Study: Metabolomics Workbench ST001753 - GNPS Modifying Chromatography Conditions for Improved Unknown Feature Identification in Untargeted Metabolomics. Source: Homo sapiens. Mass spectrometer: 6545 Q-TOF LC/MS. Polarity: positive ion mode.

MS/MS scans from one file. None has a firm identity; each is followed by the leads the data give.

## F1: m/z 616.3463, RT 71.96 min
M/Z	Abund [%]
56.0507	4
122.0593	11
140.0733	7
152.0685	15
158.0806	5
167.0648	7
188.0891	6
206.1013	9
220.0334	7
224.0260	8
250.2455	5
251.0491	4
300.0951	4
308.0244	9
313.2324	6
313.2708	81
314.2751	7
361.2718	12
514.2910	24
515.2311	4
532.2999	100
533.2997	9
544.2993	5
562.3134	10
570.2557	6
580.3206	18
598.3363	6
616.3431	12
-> Ion C27H55NO12P+, likely [M+H]+ of C27H54NO12P; structure open. Class: Glycerophospholipids.
Structure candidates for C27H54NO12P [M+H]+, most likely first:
  CCCCCCCCCCCCCCCC(=O)OCC(O)COP(=O)(O)OCCNCC1(O)OCC(O)C(O)C1O 0.34
  CCCCCCCCCCCCCCCC(=O)OC(CO)COP(=O)(O)OCCNCC1(O)OCC(O)C(O)C1O 0.12
  none of these 0.54
Peak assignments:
  122.0593: C7H8NO+
  158.0806: C7H12NO3+
  206.1013: C8H16NO5+
  313.2708: C19H37O3+
  514.2910: C26H45NO7P+ loss of CH10O5
  532.2999: C26H47NO8P+ loss of CH8O4
  562.3134: C27H49NO9P+ loss of 3 H2O
  580.3206: C27H51NO10P+ loss of 2 H2O
  598.3363: C27H53NO11P+ loss of H2O
  616.3431: C27H55NO12P+ precursor

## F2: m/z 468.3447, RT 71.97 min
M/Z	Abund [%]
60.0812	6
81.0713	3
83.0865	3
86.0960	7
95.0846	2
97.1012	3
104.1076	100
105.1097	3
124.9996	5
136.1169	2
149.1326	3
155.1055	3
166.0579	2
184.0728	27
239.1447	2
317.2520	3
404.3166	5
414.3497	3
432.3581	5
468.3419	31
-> Small ions: 104.1076 C5H14NO+, 86.0960 C5H12N+, 60.0812 C3H10N+. Possible markers: 104.1076 (choline). Formula: undetermined. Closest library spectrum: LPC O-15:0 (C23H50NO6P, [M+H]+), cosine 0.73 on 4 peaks; too weak to name it.

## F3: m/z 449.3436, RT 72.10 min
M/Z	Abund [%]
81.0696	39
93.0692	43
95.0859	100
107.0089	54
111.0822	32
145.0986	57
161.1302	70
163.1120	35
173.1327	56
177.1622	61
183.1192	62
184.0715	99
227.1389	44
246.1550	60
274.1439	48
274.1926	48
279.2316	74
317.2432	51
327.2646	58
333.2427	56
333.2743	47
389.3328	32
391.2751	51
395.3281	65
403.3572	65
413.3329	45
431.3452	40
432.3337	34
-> Small ions: 173.1327 C13H17+, 95.0859 C7H11+, 81.0696 C6H9+. Formula: undetermined. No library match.

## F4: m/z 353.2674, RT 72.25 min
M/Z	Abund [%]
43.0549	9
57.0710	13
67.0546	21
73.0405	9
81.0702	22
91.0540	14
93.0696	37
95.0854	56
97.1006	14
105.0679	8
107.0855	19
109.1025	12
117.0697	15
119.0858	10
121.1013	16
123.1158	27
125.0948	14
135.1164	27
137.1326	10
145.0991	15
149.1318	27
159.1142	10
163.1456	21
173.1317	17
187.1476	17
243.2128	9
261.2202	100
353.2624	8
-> Tentatively the lipid MG 18:3 (C21H36O4, [M+H]+).
Peak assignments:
  43.0549: C3H7+
  57.0710: C4H9+
  67.0546: C5H7+
  81.0702: C6H9+
  91.0540: C7H7+
  93.0696: C7H9+
  95.0854: C7H11+
  97.1006: C7H13+
  107.0855: C8H11+
  117.0697: C9H9+
  119.0858: C9H11+
  121.1013: C9H13+
  123.1158: C9H15+
  125.0948: C8H13O+
  135.1164: C10H15+
  137.1326: C10H17+
  149.1318: C11H17+
  173.1317: C13H17+ loss of C8H20O4
  187.1476: C14H19+ loss of C7H18O4
  261.2202: C18H29O+ loss of C3H8O3

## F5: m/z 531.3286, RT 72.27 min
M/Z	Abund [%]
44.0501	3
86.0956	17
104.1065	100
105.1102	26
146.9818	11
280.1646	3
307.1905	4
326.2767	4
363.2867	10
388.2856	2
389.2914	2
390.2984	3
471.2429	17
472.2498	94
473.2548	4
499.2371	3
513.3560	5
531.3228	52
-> Small ions: 104.1065 C5H14NO+, 86.0956 C5H12N+. Possible markers: 104.1065 (choline). Formula: undetermined. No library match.

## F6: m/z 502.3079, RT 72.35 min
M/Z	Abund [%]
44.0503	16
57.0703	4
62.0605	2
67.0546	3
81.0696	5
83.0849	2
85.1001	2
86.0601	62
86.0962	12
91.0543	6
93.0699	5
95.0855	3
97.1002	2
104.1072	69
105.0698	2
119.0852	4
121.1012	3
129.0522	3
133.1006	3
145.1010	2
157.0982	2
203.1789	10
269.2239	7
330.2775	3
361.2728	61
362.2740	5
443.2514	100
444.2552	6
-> Small ions: 104.1072 C5H14NO+, 93.0699 C7H9+, 91.0543 C7H7+, 86.0962 C5H12N+, 86.0601 C4H8NO+, 44.0503 C2H6N+. Possible markers: 104.1072 (choline). Formula: undetermined. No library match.

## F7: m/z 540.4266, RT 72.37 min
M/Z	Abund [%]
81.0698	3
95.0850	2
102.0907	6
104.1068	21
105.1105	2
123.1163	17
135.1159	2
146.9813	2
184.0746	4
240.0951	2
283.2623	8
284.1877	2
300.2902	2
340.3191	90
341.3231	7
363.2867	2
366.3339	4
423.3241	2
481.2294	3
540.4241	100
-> Ion C31H58NO6+, likely [M+H]+ of C31H57NO6; structure open. Class: Fatty Acyls.
Structure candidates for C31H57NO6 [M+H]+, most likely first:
  CCCCCCCCCCCCCCCC(=O)OCCN1C(C)(C)CC(OC(=O)CCC(=O)O)CC1(C)C (in silico) 0.23
  none of these 0.77
Peak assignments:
  102.0907: C5H12NO+
  104.1068: C5H14NO+
  123.1163: C9H15+
  184.0746: C12H10NO+
  283.2623: C18H35O2+
  340.3191: C21H42NO2+
  366.3339: C23H44NO2+ loss of C8H14O4
  540.4241: C31H58NO6+ precursor

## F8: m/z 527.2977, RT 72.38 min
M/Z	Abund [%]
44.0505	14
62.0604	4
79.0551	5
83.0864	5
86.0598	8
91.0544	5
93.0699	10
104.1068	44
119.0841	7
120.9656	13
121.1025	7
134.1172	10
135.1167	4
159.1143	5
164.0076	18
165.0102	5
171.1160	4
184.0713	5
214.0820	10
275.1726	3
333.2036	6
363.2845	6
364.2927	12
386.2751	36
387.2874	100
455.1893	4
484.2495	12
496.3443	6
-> Small ions: 134.1172 C6H16NO2+, 104.1068 C5H14NO+, 93.0699 C7H9+, 91.0544 C7H7+, 86.0598 C4H8NO+, 79.0551 C6H7+, 44.0505 C2H6N+. Possible markers: 104.1068 (choline). Formula: undetermined. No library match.

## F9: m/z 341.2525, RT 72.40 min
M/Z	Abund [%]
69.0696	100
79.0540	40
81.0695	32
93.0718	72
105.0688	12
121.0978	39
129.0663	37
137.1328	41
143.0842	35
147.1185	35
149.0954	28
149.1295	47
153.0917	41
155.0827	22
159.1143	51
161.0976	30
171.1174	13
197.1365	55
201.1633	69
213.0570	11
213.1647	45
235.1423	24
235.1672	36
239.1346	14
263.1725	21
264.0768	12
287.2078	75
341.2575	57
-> Small ions: 137.1328 C10H17+, 81.0695 C6H9+, 79.0540 C6H7+, 69.0696 C5H9+. Formula: undetermined. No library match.

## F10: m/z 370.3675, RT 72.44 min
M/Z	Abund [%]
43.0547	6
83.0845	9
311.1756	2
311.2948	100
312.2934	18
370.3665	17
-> Likely Choline stearate, CCCCCCCCCCCCCCCCCC(=O)OCC[N+](C)(C)C or a close isomer (C23H48NO2, [M]+). Class: Organonitrogen compounds.
Structure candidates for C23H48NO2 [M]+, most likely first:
  Choline stearate, CCCCCCCCCCCCCCCCCC(=O)OCC[N+](C)(C)C 0.78
  none of these 0.22
Peak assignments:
  43.0547: C3H7+
  83.0845: C6H11+
  311.2948: C20H39O2+ loss of C3H9N
  370.3665: C23H48NO2+ precursor

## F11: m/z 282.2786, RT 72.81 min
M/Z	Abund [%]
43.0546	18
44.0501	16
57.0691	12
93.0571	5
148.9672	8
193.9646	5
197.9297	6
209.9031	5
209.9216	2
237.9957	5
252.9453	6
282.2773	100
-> Best ion formula, uncertain: C18H36NO+.
Peak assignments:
  43.0546: C3H7+
  44.0501: C2H6N+
  57.0691: C4H9+
  282.2773: C18H36NO+ precursor

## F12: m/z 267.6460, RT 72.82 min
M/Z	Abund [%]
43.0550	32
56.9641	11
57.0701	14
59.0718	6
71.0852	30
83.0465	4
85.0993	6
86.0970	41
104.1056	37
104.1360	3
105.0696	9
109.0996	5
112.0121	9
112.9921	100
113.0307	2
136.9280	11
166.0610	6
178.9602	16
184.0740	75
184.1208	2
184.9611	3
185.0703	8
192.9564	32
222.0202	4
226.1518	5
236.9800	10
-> Small ions: 57.0701 C4H9+, 43.0550 C3H7+. Formula: undetermined. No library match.

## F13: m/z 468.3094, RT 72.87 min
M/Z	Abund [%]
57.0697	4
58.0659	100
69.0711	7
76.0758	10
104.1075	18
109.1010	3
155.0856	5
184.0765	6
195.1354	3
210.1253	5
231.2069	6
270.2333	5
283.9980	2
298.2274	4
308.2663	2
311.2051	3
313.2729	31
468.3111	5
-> Ion formula C22H47NO7P+; adduct and structure open. Class: Glycerophospholipids. This scan alone may not settle the call.
Peak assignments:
  57.0697: C4H9+
  58.0659: C3H8N+
  76.0758: C3H10NO+
  104.1075: C5H14NO+
  155.0856: C12H11+
  184.0765: C12H10NO+
  210.1253: C8H21NO3P+
  313.2729: C19H37O3+ loss of C3H10NO4P
  468.3111: C22H47NO7P+ precursor

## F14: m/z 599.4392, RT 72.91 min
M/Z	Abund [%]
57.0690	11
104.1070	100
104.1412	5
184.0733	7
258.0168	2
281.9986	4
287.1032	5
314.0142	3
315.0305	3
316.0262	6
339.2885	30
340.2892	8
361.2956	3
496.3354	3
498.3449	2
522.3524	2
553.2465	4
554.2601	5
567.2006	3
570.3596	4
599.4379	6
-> Small ions: 104.1070 C5H14NO+, 57.0690 C4H9+. Possible markers: 104.1070 (choline). Formula: undetermined. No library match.

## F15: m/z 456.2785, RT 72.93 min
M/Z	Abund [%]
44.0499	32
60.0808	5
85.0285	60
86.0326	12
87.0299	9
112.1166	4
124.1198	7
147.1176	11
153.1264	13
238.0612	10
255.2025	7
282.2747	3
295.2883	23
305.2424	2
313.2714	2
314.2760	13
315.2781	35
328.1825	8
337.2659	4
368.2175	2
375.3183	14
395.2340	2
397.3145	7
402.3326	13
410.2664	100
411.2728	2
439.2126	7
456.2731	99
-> Small ions: 147.1176 C11H15+, 85.0285 C4H5O2+, 60.0808 C3H10N+, 44.0499 C2H6N+. Possible markers: 85.0285 (the acylcarnitine marker). Formula: undetermined. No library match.

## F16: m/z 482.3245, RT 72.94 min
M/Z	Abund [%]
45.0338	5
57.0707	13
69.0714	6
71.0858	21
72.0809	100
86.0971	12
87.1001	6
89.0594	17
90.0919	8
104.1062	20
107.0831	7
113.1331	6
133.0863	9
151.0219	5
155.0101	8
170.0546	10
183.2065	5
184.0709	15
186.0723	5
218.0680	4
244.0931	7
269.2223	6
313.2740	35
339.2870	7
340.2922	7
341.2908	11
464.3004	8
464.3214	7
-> Small ions: 170.0546 C6H8N3O3+, 133.0863 C6H13O3+, 113.1331 C8H17+, 104.1062 C5H14NO+, 90.0919 C4H12NO+, 89.0594 C4H9O2+, 86.0971 C5H12N+, 72.0809 C4H10N+, 71.0858 C5H11+, 57.0707 C4H9+. Possible markers: 104.1062 (choline), 89.0594 (polyethylene glycol unit). Formula: undetermined. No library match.

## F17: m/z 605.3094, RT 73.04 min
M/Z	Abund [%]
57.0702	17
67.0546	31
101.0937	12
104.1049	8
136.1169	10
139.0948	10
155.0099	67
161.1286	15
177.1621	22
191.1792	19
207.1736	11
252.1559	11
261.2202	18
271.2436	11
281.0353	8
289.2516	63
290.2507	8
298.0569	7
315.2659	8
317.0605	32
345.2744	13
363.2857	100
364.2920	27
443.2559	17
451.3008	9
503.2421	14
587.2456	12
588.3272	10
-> Probably LPI 20:3, C29H51O12P, as [M+H-H2O]+.
Peak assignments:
  57.0702: C4H9+
  67.0546: C5H7+
  155.0099: C3H8O5P+
  177.1621: C13H21+
  191.1792: C14H23+
  207.1736: C14H23O+
  261.2202: C18H29O+
  271.2436: C20H31+
  281.0353: C16H10O3P+
  289.2516: C20H33O+
  315.2659: C22H35O+
  363.2857: C23H39O3+
  443.2559: C23H40O6P+ loss of C6H10O5
  451.3008: C26H43O6+ loss of C3H7O5P
  503.2421: C24H40O9P+ loss of C5H10O2

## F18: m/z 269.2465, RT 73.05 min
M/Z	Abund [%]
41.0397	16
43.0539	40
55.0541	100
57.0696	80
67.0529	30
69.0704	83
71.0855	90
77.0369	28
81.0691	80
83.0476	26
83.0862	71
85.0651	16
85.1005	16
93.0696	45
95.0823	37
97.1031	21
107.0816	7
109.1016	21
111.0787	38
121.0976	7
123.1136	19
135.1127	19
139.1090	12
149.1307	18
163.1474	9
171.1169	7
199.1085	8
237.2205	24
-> Ion C17H33O2+, likely [M+H]+ of C17H32O2; structure open.
Peak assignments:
  41.0397: C3H5+
  43.0539: C3H7+
  55.0541: C4H7+
  57.0696: C4H9+
  67.0529: C5H7+
  69.0704: C5H9+
  71.0855: C5H11+ loss of C12H22O2
  81.0691: C6H9+ loss of C11H24O2
  83.0862: C6H11+ loss of C11H22O2
  85.0651: C5H9O+ loss of C12H24O
  85.1005: C6H13+ loss of C11H20O2
  93.0696: C7H9+ loss of C10H24O2
  109.1016: C8H13+ loss of C9H20O2
  237.2205: C16H29O+ loss of CH4O

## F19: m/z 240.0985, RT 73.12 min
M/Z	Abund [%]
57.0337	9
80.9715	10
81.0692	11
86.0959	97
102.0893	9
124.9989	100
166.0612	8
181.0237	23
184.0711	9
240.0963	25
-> Ion formula C8H19NO5P+; adduct and structure open. Class: Organic phosphoric acids and derivatives.
Structure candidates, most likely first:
  Glycero-3-phosphocholine, C[N+](C)(C)CCOP(=O)([O-])OCC(O)CO as [M+H-H2O]+ 0.30
  C[N+](C)(C)CCOP(=O)(O)OCCC=O as [M]+ 0.21
  C[N+](C)(C)CCOP(=O)([O-])OCC1CO1 as [M+H]+ 0.06
  2-oxopropyl 2-(trimethylazaniumyl)ethyl phosphate, CC(=O)COP(=O)([O-])OCC[N+](C)(C)C as [M]+ 0.06
  none of these 0.37
Peak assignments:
  57.0337: C3H5O+ loss of C5H14NO4P
  81.0692: C6H9+ loss of C2H10NO5P
  86.0959: C5H12N+ loss of C3H7O5P
  124.9989: C2H6O4P+ loss of C6H13NO
  166.0612: C5H13NO3P+ loss of C3H6O2
  240.0963: C8H19NO5P+ precursor
